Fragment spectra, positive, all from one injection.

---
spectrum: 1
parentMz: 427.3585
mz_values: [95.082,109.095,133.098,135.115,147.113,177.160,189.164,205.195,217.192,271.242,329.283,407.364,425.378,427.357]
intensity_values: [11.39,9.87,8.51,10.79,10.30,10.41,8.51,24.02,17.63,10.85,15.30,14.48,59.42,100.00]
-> Ion C29H47O2+, likely [M+H]+ of C29H46O2; structure open. Retention 5.9 min.

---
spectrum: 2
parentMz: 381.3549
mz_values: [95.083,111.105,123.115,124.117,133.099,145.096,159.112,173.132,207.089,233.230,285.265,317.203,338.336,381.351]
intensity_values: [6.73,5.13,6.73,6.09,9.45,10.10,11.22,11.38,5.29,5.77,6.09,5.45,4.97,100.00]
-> Ion formula probably C28H45+. This scan alone may not settle the call. Retention 5.9 min.

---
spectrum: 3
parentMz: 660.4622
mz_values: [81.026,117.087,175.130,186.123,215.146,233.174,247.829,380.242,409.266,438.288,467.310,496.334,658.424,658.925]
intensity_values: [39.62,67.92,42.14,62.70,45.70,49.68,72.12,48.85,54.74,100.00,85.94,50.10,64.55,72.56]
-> No confident match or formula. Retention 5.9 min.

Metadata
Sample origin: Homo sapiens
Acquired on: maXis
Study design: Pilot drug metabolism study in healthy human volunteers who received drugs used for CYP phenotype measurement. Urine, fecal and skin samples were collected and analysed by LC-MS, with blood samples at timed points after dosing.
Sample: material: skin; clinical group: healthy
Project: DrugMetabolism
